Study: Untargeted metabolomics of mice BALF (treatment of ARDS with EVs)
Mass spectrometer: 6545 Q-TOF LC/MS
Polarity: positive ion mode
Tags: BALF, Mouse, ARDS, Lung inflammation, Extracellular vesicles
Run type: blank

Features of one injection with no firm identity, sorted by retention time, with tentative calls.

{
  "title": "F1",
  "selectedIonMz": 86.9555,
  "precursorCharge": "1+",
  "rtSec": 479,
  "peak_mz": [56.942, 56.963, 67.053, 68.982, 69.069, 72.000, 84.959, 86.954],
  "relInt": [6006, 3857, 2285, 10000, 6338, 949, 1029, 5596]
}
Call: Reads as inorganic or metal-containing ion.

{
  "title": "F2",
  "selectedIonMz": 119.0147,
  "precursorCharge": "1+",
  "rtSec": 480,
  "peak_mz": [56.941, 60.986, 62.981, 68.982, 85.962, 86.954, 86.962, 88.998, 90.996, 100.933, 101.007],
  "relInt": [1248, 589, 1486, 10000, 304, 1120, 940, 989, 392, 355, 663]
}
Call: Reads as inorganic or metal-containing ion.

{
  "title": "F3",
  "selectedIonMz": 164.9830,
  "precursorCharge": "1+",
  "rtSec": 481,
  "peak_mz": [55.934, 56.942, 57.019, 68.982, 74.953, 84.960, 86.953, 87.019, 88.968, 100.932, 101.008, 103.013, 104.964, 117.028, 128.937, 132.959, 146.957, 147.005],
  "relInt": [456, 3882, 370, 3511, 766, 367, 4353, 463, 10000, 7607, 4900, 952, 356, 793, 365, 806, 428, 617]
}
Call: Reads as inorganic or metal-containing ion.

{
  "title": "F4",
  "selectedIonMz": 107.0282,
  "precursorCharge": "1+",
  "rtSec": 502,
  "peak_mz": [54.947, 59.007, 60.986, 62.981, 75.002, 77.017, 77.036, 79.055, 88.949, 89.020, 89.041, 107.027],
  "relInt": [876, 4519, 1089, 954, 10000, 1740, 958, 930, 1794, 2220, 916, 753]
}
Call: Losses from the precursor: CH2O to 77.017, CH4O to 75.002, C2H6O to 60.986. Formula: undetermined. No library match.

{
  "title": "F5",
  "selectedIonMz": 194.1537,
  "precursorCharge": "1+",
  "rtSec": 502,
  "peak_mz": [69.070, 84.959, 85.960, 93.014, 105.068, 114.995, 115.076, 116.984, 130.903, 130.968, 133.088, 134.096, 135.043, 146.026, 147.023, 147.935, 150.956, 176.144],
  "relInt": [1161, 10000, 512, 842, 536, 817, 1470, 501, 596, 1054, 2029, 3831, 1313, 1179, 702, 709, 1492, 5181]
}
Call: Ion C12H20NO+, likely [M+H]+ of C12H19NO; structure open. Much of the strong signal is not assigned to this ion.

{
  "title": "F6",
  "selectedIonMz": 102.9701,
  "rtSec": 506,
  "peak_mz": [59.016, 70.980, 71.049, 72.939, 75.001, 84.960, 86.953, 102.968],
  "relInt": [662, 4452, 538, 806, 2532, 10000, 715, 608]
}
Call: Reads as inorganic or metal-containing ion.

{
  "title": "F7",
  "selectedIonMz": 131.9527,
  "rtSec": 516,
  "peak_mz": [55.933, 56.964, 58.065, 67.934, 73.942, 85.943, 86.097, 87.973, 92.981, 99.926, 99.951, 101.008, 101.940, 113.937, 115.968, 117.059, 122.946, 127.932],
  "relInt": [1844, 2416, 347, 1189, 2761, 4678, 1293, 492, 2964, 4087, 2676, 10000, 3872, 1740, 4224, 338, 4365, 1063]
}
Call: Losses from the precursor: CH4O to 99.926. Formula: undetermined. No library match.

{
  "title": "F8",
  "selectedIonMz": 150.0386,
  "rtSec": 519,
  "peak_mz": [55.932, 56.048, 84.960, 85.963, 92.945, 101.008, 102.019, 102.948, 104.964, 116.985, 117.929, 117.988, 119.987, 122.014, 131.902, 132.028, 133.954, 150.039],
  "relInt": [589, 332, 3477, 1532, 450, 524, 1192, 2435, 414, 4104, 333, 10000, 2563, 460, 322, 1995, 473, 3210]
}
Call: Losses from the precursor: H2O to 132.028. Small ions: 102.019 C3H4NO3+. Formula: undetermined. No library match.

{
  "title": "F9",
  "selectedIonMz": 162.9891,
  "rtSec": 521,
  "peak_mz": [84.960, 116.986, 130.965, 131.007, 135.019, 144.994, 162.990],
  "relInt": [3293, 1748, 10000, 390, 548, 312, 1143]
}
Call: Reads as inorganic or metal-containing ion.

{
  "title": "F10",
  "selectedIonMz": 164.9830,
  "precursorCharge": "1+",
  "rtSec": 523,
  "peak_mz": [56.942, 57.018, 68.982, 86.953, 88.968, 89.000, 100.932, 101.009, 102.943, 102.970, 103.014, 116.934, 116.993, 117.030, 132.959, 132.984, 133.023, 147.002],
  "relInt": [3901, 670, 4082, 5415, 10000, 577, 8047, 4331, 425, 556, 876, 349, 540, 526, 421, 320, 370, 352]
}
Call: Reads as inorganic or metal-containing ion.

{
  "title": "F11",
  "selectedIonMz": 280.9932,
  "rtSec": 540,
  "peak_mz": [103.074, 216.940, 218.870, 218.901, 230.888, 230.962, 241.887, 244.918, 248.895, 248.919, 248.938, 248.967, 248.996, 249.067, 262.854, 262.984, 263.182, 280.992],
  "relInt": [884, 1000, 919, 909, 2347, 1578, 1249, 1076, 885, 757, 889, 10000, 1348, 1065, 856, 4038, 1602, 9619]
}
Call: Tentative composition C11H10BrN2O2+.

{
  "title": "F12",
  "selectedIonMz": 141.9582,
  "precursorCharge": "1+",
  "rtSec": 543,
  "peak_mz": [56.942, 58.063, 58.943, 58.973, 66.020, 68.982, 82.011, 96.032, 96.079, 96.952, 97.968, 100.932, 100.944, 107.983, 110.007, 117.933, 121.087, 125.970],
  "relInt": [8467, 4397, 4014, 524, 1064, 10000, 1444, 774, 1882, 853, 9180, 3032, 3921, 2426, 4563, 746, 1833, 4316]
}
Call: Losses from the precursor: CO2 to 97.968. Formula: undetermined. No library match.

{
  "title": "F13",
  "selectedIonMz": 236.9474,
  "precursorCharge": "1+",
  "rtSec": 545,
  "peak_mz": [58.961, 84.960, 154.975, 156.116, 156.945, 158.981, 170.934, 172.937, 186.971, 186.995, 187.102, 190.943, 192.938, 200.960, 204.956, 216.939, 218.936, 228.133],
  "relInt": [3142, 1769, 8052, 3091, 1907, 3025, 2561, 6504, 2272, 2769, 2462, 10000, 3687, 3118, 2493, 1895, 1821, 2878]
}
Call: Ion C6H3Cl2N2O4+, likely [M+H]+ of C6H2Cl2N2O4; structure open. Much of the strong signal is not assigned to this ion.

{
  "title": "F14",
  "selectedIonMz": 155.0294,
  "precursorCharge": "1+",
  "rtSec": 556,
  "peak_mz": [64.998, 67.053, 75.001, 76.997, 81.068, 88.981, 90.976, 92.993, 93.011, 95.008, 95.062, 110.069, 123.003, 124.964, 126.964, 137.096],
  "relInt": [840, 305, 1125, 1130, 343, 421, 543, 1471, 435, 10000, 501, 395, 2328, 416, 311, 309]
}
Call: Losses from the precursor: CH4O to 123.003, C2H4O2 to 95.008. Ranked ion formulas (unconfirmed): C4H12O2PS+, score 0.09. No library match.

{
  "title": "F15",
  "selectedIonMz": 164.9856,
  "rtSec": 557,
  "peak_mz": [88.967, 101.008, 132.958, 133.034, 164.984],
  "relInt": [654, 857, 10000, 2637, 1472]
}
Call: Losses from the precursor: CH4O to 132.958. Ranked ion formulas (unconfirmed): C4H5O5S+, score 0.45. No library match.

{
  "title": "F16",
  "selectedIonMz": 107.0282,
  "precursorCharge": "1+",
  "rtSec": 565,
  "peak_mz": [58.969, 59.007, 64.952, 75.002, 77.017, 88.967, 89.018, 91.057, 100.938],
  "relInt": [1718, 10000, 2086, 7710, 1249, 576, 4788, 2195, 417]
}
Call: Losses from the precursor: H2O to 89.018, CH2O to 77.017, CH4O to 75.002. Formula: undetermined. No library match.

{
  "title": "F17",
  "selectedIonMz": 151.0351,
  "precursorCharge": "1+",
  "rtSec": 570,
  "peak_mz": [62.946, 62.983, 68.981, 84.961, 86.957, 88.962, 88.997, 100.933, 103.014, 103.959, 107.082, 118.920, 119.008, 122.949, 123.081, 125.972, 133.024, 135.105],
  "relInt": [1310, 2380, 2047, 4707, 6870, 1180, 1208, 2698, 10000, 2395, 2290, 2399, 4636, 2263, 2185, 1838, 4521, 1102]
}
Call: Losses from the precursor: H2O to 133.024, CH4O to 119.008. Formula: undetermined. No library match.

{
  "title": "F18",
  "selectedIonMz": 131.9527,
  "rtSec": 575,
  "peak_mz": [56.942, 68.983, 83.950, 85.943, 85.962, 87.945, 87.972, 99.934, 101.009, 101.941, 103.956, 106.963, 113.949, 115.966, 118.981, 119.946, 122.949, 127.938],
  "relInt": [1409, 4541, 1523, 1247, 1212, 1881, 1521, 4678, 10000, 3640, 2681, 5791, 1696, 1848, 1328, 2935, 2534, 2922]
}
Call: Losses from the precursor: CH2O to 101.941, CH4S to 83.950. Formula: undetermined. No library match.

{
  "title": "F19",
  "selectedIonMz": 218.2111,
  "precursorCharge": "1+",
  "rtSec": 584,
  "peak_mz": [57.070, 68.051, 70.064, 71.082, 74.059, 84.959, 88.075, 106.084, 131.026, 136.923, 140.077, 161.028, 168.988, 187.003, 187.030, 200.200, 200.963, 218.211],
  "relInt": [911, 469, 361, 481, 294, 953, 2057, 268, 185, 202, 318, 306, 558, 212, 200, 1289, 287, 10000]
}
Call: Tentative composition C12H28NO2+.
Fragment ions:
- 57.070 C4H9+
- 68.051 C4H6N+
- 70.064 C4H8N+
- 88.075 C4H10NO+
- 200.200 C12H26NO+ (H2O lost)
- 218.211 precursor

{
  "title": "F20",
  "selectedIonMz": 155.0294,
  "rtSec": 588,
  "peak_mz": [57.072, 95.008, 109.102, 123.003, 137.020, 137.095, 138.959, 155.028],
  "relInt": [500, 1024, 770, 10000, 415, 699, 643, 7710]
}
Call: Losses from the precursor: CH4O to 123.003, C2H4O2 to 95.008. Ranked ion formulas (unconfirmed): C4H12O2PS+, score 0.12. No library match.

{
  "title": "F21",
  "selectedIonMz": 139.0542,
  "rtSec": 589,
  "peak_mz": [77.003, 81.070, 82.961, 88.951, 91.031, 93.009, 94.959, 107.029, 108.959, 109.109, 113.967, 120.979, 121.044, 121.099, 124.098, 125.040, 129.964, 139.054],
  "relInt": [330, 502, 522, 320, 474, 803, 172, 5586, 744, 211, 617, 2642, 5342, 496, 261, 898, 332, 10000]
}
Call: Losses from the precursor: H2O to 121.044, CH4O to 107.029. Formula: undetermined. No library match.

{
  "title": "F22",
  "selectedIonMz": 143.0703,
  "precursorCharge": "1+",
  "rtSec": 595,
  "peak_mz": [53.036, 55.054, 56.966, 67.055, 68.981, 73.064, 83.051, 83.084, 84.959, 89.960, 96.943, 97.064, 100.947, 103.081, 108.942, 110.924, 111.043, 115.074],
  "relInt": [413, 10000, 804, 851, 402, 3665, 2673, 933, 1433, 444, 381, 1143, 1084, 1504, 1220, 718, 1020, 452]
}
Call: Ion C7H11O3+, likely [M+H]+ of C7H10O3; structure open.
Fragment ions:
- 55.054 C4H7+ (C3H4O3 lost)
- 67.055 C5H7+ (C2H4O3 lost)
- 73.064 C4H9O+ (C3H2O2 lost)
- 97.064 C6H9O+ (CH2O2 lost)
- 111.043 C6H7O2+ (CH4O lost)
- 115.074 C6H11O2+ (CO lost)

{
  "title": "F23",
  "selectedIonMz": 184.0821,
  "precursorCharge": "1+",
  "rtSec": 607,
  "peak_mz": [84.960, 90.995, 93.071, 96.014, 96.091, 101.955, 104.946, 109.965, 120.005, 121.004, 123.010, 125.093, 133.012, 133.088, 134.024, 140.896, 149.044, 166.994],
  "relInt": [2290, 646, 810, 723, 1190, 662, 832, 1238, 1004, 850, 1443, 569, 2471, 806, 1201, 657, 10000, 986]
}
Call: Losses from the precursor: H2O + NH3 to 149.044. Formula: undetermined. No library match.

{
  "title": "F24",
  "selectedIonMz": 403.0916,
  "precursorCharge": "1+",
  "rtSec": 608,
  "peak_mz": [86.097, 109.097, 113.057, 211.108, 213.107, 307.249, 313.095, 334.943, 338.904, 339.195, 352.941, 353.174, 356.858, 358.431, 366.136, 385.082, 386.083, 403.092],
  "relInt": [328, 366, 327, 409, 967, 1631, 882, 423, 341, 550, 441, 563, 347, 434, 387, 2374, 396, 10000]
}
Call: Losses from the precursor: H2O to 385.082. Small ions: 86.097 C5H12N+. Formula: undetermined. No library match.

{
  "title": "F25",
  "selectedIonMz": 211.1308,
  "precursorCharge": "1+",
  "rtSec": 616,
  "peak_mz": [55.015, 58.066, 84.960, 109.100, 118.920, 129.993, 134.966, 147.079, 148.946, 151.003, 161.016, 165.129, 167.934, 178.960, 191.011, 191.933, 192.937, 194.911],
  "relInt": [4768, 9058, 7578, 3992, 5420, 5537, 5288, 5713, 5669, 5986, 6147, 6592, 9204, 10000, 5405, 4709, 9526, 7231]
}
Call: Small ions: 58.066 C3H8N+. Formula: undetermined. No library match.
